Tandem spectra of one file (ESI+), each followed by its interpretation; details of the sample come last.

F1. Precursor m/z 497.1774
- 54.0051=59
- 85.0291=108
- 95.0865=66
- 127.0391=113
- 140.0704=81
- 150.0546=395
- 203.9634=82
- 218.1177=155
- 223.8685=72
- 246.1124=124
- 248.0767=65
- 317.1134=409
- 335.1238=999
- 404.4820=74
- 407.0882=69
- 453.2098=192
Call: Ion formula probably C22H29N2O11+. Confidence 0.76. Eluted at 4.8 min.
Peak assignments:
- m/z 335.1238 C16H19N2O6+
- m/z 317.1134 C16H17N2O5+
- m/z 248.0767 C9H14NO7+
- m/z 246.1124 C14H16NO3+
- m/z 218.1177 C13H16NO2+
- m/z 203.9634 CH2NO11+
- m/z 150.0546 C8H8NO2+
- m/z 140.0704 C7H10NO2+
- m/z 95.0865 C7H11+
- m/z 85.0291 C4H5O2+

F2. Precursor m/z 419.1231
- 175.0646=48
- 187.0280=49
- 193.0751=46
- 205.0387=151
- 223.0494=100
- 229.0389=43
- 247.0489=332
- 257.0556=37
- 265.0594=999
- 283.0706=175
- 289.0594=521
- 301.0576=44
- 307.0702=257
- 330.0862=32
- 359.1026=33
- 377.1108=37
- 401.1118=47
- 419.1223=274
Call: Reads as metal adduct ion. Confidence 0.71. Eluted at 4.9 min.

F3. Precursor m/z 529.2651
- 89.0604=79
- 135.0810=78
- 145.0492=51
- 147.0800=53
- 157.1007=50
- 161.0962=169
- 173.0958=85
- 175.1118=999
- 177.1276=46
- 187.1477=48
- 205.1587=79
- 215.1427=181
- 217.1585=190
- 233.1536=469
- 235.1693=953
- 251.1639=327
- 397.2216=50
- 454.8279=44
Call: Ion formula probably C26H41O11+. Confidence 0.67. Eluted at 4.8 min.
Peak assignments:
- m/z 397.2216 C21H33O7+
- m/z 251.1639 C15H23O3+
- m/z 235.1693 C15H23O2+
- m/z 233.1536 C15H21O2+
- m/z 217.1585 C15H21O+
- m/z 215.1427 C15H19O+
- m/z 205.1587 C14H21O+
- m/z 187.1477 C14H19+
- m/z 177.1276 C12H17O+
- m/z 175.1118 C12H15O+
- m/z 173.0958 C12H13O+
- m/z 161.0962 C11H13O+
- m/z 157.1007 C12H13+
- m/z 147.0800 C10H11O+
- m/z 145.0492 C6H9O4+
- m/z 135.0810 C9H11O+
- m/z 89.0604 C4H9O2+

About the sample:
Source: Euphorbia tirucalli
Instrument: Orbitrap Fusion
Study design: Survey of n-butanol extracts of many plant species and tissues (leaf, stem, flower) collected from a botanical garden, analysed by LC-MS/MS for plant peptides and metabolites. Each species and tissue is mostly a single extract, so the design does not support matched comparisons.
Sample metadata: setting: botanical garden, adult live plants; material: leaf
Study: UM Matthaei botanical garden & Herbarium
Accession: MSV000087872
